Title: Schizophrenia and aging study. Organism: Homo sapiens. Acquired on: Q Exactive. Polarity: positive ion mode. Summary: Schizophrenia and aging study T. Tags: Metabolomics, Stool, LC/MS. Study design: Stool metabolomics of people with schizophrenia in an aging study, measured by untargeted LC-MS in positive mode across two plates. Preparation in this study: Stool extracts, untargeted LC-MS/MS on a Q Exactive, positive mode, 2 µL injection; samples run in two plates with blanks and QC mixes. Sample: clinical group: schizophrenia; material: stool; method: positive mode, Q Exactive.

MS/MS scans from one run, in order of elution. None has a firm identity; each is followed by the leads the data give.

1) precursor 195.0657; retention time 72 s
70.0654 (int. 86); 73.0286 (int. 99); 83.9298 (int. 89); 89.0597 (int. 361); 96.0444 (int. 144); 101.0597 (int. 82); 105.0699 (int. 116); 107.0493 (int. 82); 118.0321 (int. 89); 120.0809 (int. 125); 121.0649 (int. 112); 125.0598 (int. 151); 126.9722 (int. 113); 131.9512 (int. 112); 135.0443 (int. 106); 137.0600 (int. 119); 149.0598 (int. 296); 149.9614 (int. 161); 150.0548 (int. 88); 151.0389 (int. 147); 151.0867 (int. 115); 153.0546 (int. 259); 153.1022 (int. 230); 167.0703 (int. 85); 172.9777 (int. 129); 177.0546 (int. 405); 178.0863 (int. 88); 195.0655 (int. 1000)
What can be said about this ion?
Neutral losses: H2O to 177.0546, C2H2O to 153.0546, CH2O2 to 149.0598, C2H2O3 to 121.0649. Fragments with one fitting formula: 153.0546 C8H9O3+, 137.0600 C8H9O2+, 125.0598 C7H9O2+, 121.0649 C8H9O+, 107.0493 C7H7O+, 105.0699 C8H9+, 101.0597 C5H9O2+, 89.0597 C4H9O2+, 73.0286 C3H5O2+. Commonly read as 89.0597 (polyethylene glycol unit), though other structures fit. No formula scored well. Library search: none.

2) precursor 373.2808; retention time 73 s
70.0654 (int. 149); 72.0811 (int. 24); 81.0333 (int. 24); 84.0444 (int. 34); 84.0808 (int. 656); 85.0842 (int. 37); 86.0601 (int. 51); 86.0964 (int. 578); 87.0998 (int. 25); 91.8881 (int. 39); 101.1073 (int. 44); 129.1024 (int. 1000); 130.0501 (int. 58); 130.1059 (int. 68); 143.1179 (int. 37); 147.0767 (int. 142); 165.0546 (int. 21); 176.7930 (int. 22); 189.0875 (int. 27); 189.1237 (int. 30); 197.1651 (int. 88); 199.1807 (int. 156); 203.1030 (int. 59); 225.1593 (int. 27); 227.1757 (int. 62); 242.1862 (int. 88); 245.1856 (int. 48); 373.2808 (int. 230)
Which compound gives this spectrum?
C18H37N4O4+; most likely C18H36N4O4 as [M+H]+. No structure assigned. Confidence 0.98.
Ranked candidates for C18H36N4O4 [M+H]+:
- Lys-Leu-Leu, CC(C)CC(NC(=O)C(CC(C)C)NC(=O)C(N)CCCCN)C(=O)O: 0.08
- Lys-Leu-Ile, CCC(C)C(NC(=O)C(CC(C)C)NC(=O)C(N)CCCCN)C(=O)O: 0.04
- Lys-Ile-Leu, CCC(C)C(NC(=O)C(N)CCCCN)C(=O)NC(CC(C)C)C(=O)O: 0.04
- Lys-Ile-Ile, CCC(C)C(NC(=O)C(NC(=O)C(N)CCCCN)C(C)CC)C(=O)O: 0.04
- other: 0.80
Fragment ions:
- m/z 70.0654 C4H8N+
- m/z 84.0808 C5H10N+
- m/z 86.0601 C4H8NO+
- m/z 86.0964 C5H12N+
- m/z 101.1073 C5H13N2+
- m/z 129.1024 C6H13N2O+
- m/z 130.0501 C5H8NO3+
- m/z 147.0767 C5H11N2O3+
- m/z 197.1651 C11H21N2O+ loss of C7H16N2O3
- m/z 199.1807 C11H23N2O+ loss of C7H14N2O3
- m/z 203.1030 C8H15N2O4+ loss of C10H22N2
- m/z 227.1757 C12H23N2O2+ loss of C6H14N2O2
- m/z 242.1862 C12H24N3O2+ loss of C6H13NO2
- m/z 245.1856 C12H25N2O3+ loss of C6H12N2O
- m/z 373.2808 C18H37N4O4+ precursor

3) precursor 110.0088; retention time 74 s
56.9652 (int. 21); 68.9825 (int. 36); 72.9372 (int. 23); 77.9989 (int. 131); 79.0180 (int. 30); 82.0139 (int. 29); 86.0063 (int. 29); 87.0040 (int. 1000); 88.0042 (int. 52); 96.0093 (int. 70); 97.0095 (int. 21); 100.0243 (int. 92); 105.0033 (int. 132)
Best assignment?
Likely magnesium adduct ion: MgC3H4NO2+. Confidence 0.94.

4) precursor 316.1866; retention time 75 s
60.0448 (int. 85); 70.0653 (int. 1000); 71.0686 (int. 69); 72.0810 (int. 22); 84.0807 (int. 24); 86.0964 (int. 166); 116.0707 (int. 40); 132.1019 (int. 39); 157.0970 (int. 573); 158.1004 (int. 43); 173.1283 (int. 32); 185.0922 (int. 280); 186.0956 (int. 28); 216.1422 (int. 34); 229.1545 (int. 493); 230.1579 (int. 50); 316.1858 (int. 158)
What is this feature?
[M+H]+ of C14H25N3O5; a weak lead is Ser-Pro-Ile, CCC(C)C(NC(=O)C1CCCN1C(=O)C(N)CO)C(=O)O or something close to it. Confidence 0.55.
Ranked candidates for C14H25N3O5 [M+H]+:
- Ser-Pro-Ile, CCC(C)C(NC(=O)C1CCCN1C(=O)C(N)CO)C(=O)O: 0.55
- Ser-Pro-Leu, CC(C)CC(NC(=O)C1CCCN1C(=O)C(N)CO)C(=O)O: 0.10
- other: 0.35
Fragment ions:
- m/z 60.0448 C2H6NO+
- m/z 70.0653 C4H8N+
- m/z 86.0964 C5H12N+
- m/z 157.0970 C7H13N2O2+ loss of C7H13NO3
- m/z 185.0922 C8H13N2O3+ loss of C6H13NO2
- m/z 229.1545 C11H21N2O3+ loss of C3H5NO2
- m/z 316.1858 C14H26N3O5+ precursor

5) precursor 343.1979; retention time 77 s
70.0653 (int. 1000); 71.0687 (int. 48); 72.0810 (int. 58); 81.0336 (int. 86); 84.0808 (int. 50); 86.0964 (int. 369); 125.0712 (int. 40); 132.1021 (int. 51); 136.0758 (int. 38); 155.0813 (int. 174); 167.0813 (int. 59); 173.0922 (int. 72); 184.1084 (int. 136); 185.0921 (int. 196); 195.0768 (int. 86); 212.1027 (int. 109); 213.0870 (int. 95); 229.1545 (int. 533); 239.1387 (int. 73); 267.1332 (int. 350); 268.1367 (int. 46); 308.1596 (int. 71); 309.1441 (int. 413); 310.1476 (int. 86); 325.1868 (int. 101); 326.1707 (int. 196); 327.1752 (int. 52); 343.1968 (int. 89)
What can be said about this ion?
[M+H]+ of C15H26N4O5; a weak lead is Asn-Pro-Ile, CCC(C)C(NC(=O)C1CCCN1C(=O)C(N)CC(N)=O)C(=O)O or something close to it. Confidence 0.52.
Ranked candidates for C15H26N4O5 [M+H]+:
- Asn-Pro-Ile, CCC(C)C(NC(=O)C1CCCN1C(=O)C(N)CC(N)=O)C(=O)O: 0.14
- Asn-Pro-Leu, CC(C)CC(NC(=O)C1CCCN1C(=O)C(N)CC(N)=O)C(=O)O: 0.08
- other: 0.78
Fragment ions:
- m/z 70.0653 C4H8N+
- m/z 72.0810 C4H10N+
- m/z 81.0336 C5H5O+
- m/z 84.0808 C5H10N+
- m/z 86.0964 C5H12N+
- m/z 132.1021 C6H14NO2+
- m/z 155.0813 C7H11N2O2+ loss of C8H16N2O3
- m/z 167.0813 C8H11N2O2+ loss of C7H16N2O3
- m/z 173.0922 C7H13N2O3+ loss of C8H14N2O2
- m/z 184.1084 C8H14N3O2+ loss of C7H13NO3
- m/z 185.0921 C8H13N2O3+ loss of C7H14N2O2
- m/z 195.0768 C9H11N2O3+ loss of C6H16N2O2
- m/z 212.1027 C9H14N3O3+ loss of C6H13NO2
- m/z 213.0870 C9H13N2O4+ loss of C6H14N2O
- m/z 229.1545 C11H21N2O3+ loss of C4H6N2O2
- m/z 239.1387 C12H19N2O3+ loss of C3H8N2O2
- m/z 267.1332 C13H19N2O4+ loss of C2H8N2O
- m/z 308.1596 C15H22N3O4+ loss of H2O + NH3
- m/z 325.1868 C15H25N4O4+ loss of H2O
- m/z 326.1707 C15H24N3O5+ loss of NH3
- m/z 343.1968 C15H27N4O5+ precursor

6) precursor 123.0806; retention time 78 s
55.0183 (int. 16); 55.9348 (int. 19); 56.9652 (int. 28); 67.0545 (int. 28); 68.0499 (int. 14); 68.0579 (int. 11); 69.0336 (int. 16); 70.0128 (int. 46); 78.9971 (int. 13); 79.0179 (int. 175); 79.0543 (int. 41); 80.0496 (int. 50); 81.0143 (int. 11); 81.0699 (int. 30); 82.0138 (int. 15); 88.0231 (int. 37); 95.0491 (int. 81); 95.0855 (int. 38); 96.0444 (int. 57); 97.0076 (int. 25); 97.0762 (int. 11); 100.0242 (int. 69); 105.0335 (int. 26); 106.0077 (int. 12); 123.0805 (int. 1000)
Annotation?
C8H11O+; most likely C8H10O as [M+H]+. No structure assigned. Confidence 0.83.
Ranked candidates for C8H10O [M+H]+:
- 1-Phenylethanol, CC(O)c1ccccc1: 0.12
- 2-Phenylethanol, OCCc1ccccc1: 0.05
- 2-Methylbenzyl alcohol, Cc1ccccc1CO: 0.05
- other: 0.78
Fragment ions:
- m/z 55.0183 C3H3O+ loss of C5H8
- m/z 67.0545 C5H7+ loss of C3H4O
- m/z 69.0336 C4H5O+ loss of C4H6
- m/z 79.0179 C5H3O+ loss of C3H8
- m/z 79.0543 C6H7+ loss of C2H4O
- m/z 81.0699 C6H9+ loss of C2H2O
- m/z 95.0491 C6H7O+ loss of C2H4
- m/z 95.0855 C7H11+ loss of CO
- m/z 123.0805 C8H11O+ precursor

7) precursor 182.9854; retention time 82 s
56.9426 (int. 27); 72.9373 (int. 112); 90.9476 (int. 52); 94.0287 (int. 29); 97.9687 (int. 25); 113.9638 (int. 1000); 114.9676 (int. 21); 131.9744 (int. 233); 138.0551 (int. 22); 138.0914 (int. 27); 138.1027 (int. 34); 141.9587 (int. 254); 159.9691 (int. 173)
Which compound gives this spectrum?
Likely inorganic or metal-containing ion. Confidence 0.80.

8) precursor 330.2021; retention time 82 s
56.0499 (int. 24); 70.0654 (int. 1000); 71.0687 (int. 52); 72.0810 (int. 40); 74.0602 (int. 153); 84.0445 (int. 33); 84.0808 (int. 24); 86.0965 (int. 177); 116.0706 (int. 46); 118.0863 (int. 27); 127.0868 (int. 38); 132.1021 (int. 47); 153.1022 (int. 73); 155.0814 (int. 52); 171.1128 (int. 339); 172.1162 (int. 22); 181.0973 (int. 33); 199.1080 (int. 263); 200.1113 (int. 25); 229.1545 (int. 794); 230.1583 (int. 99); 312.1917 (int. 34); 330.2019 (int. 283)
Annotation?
C15H28N3O5+; most likely C15H27N3O5 as [M+H]+. No structure assigned. Likely class: Carboxylic acids and derivatives. Confidence 1.00.
Ranked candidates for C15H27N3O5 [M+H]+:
- Thr-Pro-Ile, CCC(C)C(NC(=O)C1CCCN1C(=O)C(N)C(C)O)C(=O)O: 0.27
- Thr-Pro-Leu, CC(C)CC(NC(=O)C1CCCN1C(=O)C(N)C(C)O)C(=O)O: 0.15
- other: 0.58
Fragment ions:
- m/z 70.0654 C4H8N+
- m/z 72.0810 C4H10N+
- m/z 74.0602 C3H8NO+
- m/z 86.0965 C5H12N+
- m/z 116.0706 C5H10NO2+
- m/z 132.1021 C6H14NO2+ loss of C9H14N2O3
- m/z 153.1022 C8H13N2O+ loss of C7H15NO4
- m/z 155.0814 C7H11N2O2+ loss of C8H17NO3
- m/z 171.1128 C8H15N2O2+ loss of C7H13NO3
- m/z 199.1080 C9H15N2O3+ loss of C6H13NO2
- m/z 229.1545 C11H21N2O3+ loss of C4H7NO2
- m/z 330.2019 C15H28N3O5+ precursor

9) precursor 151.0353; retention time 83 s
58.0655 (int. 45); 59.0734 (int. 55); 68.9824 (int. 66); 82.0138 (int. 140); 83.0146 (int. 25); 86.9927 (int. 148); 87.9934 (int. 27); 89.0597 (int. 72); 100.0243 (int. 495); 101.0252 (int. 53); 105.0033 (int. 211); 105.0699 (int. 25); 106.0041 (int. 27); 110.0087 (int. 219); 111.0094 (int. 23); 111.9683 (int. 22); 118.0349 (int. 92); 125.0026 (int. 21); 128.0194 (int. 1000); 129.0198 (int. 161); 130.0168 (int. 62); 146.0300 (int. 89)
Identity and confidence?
Likely magnesium adduct ion: MgC5H7N2O2+. Confidence 0.79.

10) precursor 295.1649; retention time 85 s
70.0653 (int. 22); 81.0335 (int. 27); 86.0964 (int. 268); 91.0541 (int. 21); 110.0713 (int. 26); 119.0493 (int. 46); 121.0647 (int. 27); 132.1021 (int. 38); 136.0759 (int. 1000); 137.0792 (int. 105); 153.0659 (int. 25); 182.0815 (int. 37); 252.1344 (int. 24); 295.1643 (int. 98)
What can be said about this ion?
Likely Ile-Tyr, CCC(C)C(N)C(=O)NC(Cc1ccc(O)cc1)C(=O)O or a close isomer (C15H22N2O4, [M+H]+). Likely class: Carboxylic acids and derivatives. Confidence 0.74.
Ranked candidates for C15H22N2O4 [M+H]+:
- H-Leu-Tyr-OH, CC(C)CC(N)C(=O)NC(Cc1ccc(O)cc1)C(=O)O: 0.30
- Ile-Tyr, CCC(C)C(N)C(=O)NC(Cc1ccc(O)cc1)C(=O)O: 0.06
- H-Tyr-Leu-OH, CC(C)CC(NC(=O)C(N)Cc1ccc(O)cc1)C(=O)O: 0.06
- other: 0.58
Fragment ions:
- m/z 86.0964 C5H12N+
- m/z 119.0493 C8H7O+ loss of C7H16N2O3
- m/z 136.0759 C8H10NO+ loss of C7H13NO3
- m/z 295.1643 C15H23N2O4+ precursor

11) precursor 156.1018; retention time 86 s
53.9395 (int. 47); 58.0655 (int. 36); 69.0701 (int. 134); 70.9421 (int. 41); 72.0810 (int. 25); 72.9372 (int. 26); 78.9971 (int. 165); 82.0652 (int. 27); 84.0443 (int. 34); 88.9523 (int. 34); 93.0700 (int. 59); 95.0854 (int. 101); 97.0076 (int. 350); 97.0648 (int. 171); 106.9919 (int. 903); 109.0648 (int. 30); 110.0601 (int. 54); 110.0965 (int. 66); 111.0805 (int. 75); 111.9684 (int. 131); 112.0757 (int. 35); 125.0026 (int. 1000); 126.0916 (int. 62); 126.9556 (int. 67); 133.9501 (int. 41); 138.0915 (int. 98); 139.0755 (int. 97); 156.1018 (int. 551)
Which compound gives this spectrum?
Composition C8H14NO2+; not identified further. Much of the strong signal is not assigned to this ion.

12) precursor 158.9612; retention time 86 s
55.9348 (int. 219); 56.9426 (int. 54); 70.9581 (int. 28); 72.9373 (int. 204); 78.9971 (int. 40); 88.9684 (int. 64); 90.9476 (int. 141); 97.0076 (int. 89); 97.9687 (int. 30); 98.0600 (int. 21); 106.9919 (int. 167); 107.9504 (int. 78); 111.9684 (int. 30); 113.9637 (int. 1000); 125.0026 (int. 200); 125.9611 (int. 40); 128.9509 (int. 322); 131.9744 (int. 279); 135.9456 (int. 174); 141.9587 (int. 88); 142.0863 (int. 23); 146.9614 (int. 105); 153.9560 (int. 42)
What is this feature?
Likely inorganic or metal-containing ion. Confidence 0.80.

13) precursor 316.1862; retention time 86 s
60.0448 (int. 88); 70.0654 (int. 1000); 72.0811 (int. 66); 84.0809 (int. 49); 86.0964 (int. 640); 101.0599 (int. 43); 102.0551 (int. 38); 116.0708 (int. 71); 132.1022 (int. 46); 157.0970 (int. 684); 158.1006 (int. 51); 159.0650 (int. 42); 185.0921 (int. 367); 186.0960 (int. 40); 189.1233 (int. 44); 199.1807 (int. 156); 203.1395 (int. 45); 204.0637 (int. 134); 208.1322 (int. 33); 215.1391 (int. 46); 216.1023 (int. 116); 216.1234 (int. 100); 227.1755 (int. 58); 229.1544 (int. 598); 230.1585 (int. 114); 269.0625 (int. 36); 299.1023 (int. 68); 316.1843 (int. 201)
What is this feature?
[M+H]+ of C14H25N3O5; a weak lead is Ser-Pro-Ile, CCC(C)C(NC(=O)C1CCCN1C(=O)C(N)CO)C(=O)O or something close to it. Confidence 0.53.
Ranked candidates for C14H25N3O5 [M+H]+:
- Ser-Pro-Ile, CCC(C)C(NC(=O)C1CCCN1C(=O)C(N)CO)C(=O)O: 0.53
- Ser-Pro-Leu, CC(C)CC(NC(=O)C1CCCN1C(=O)C(N)CO)C(=O)O: 0.10
- other: 0.37
Fragment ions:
- m/z 60.0448 C2H6NO+
- m/z 70.0654 C4H8N+
- m/z 72.0811 C4H10N+
- m/z 84.0809 C5H10N+
- m/z 86.0964 C5H12N+
- m/z 101.0599 C5H9O2+
- m/z 116.0708 C5H10NO2+
- m/z 132.1022 C6H14NO2+ loss of C8H12N2O3
- m/z 157.0970 C7H13N2O2+ loss of C7H13NO3
- m/z 159.0650 C7H11O4+ loss of C7H15N3O
- m/z 185.0921 C8H13N2O3+ loss of C6H13NO2
- m/z 189.1233 C8H17N2O3+ loss of C6H9NO2
- m/z 199.1807 C11H23N2O+ loss of C3H3NO4
- m/z 203.1395 C9H19N2O3+ loss of C5H7NO2
- m/z 215.1391 C10H19N2O3+ loss of C4H7NO2
- m/z 216.1023 C13H14NO2+ loss of CH12N2O3
- m/z 216.1234 C10H18NO4+ loss of C4H8N2O
- m/z 227.1755 C12H23N2O2+ loss of C2H3NO3
- m/z 229.1544 C11H21N2O3+ loss of C3H5NO2
- m/z 316.1843 C14H26N3O5+ precursor

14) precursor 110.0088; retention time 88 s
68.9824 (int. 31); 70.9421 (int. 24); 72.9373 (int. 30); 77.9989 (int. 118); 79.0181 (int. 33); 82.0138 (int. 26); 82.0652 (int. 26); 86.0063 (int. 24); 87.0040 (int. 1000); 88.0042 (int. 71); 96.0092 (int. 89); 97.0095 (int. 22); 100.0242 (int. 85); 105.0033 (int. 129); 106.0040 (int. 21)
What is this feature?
Likely magnesium adduct ion: MgC3H4NO2+. Confidence 0.94.

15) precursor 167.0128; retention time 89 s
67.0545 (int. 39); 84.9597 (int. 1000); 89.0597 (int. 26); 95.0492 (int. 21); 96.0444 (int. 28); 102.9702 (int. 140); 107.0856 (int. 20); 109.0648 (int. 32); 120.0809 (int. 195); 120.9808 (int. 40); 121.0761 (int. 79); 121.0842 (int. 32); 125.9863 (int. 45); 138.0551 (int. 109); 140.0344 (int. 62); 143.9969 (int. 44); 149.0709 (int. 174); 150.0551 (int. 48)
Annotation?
Likely calcium adduct ion: CaC5H7N2O2+. Confidence 0.86.

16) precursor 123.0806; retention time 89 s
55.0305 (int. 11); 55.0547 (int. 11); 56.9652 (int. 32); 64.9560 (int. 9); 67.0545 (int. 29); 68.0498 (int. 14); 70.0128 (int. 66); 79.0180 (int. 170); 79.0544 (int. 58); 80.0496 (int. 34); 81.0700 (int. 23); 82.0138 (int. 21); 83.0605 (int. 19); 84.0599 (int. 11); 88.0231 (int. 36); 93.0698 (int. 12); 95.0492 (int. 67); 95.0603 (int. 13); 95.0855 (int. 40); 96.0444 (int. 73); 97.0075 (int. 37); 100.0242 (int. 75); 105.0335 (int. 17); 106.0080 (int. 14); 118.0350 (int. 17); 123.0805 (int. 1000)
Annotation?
C8H11O+; most likely C8H10O as [M+H]+. No structure assigned.

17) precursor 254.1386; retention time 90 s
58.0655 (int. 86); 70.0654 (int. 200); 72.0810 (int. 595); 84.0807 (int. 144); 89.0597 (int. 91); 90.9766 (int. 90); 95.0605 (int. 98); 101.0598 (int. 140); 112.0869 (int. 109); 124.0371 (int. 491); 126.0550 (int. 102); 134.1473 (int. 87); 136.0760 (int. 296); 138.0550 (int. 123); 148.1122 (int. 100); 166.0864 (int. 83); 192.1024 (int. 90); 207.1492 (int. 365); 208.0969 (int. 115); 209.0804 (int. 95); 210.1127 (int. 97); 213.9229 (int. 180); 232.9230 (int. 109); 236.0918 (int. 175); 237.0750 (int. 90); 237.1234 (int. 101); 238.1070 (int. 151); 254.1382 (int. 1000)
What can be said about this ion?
Best ion formula, uncertain: C13H20NO4+. Confidence 0.51.
Fragment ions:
- m/z 58.0655 C3H8N+ loss of C10H12O4
- m/z 70.0654 C4H8N+ loss of C9H12O4
- m/z 72.0810 C4H10N+ loss of C9H10O4
- m/z 84.0807 C5H10N+ loss of C8H10O4
- m/z 89.0597 C4H9O2+ loss of C9H11NO2
- m/z 101.0598 C5H9O2+ loss of C8H11NO2
- m/z 126.0550 C6H8NO2+ loss of C7H12O2
- m/z 136.0760 C8H10NO+ loss of C5H10O3
- m/z 138.0550 C7H8NO2+ loss of C6H12O2
- m/z 148.1122 C10H14N+ loss of C3H6O4
- m/z 166.0864 C9H12NO2+ loss of C4H8O2
- m/z 192.1024 C11H14NO2+ loss of C2H6O2
- m/z 208.0969 C11H14NO3+ loss of C2H6O
- m/z 209.0804 C11H13O4+ loss of C2H7N
- m/z 210.1127 C11H16NO3+ loss of C2H4O
- m/z 238.1070 C12H16NO4+ loss of CH4
- m/z 254.1382 C13H20NO4+ precursor

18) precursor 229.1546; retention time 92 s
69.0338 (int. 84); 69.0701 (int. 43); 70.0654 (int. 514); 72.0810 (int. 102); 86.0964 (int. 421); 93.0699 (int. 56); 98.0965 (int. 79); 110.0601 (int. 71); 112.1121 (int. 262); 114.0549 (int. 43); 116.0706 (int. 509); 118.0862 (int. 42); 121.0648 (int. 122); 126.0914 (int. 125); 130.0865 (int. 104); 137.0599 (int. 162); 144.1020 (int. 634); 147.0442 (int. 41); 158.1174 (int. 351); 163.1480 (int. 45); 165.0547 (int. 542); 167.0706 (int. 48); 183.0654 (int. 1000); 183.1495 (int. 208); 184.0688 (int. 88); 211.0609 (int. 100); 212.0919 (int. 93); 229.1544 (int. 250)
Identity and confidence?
C11H21N2O3+; most likely C11H20N2O3 as [M+H]+. No structure assigned. Likely class: Carboxylic acids and derivatives. Confidence 0.98.
Fragment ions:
- m/z 69.0338 C4H5O+ loss of C7H16N2O2
- m/z 69.0701 C5H9+ loss of C6H12N2O3
- m/z 70.0654 C4H8N+ loss of C7H13NO3
- m/z 72.0810 C4H10N+ loss of C7H11NO3
- m/z 86.0964 C5H12N+ loss of C6H9NO3
- m/z 93.0699 C7H9+ loss of C4H12N2O3
- m/z 98.0965 C6H12N+ loss of C5H9NO3
- m/z 110.0601 C6H8NO+ loss of C5H13NO2
- m/z 112.1121 C7H14N+ loss of C4H7NO3
- m/z 114.0549 C5H8NO2+ loss of C6H13NO
- m/z 116.0706 C5H10NO2+ loss of C6H11NO
- m/z 118.0862 C5H12NO2+ loss of C6H9NO
- m/z 121.0648 C8H9O+ loss of C3H12N2O2
- m/z 126.0914 C7H12NO+ loss of C4H9NO2
- m/z 130.0865 C6H12NO2+ loss of C5H9NO
- m/z 137.0599 C8H9O2+ loss of C3H12N2O
- m/z 144.1020 C7H14NO2+ loss of C4H7NO
- m/z 158.1174 C8H16NO2+ loss of C3H5NO
- m/z 183.1495 C10H19N2O+ loss of CH2O2
- m/z 229.1544 C11H21N2O3+ precursor

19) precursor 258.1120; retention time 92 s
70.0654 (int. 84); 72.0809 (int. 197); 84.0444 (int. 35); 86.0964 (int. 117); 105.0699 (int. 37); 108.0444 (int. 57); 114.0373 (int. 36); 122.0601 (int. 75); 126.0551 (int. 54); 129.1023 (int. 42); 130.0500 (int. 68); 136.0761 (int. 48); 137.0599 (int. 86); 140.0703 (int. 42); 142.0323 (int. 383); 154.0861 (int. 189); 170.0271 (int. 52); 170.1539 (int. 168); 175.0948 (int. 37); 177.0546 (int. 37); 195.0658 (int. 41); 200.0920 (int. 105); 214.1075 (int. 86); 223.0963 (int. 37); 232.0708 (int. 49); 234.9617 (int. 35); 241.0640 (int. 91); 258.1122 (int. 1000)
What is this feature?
Composition C15H16NO3+; not identified further. This scan alone may not settle the call.
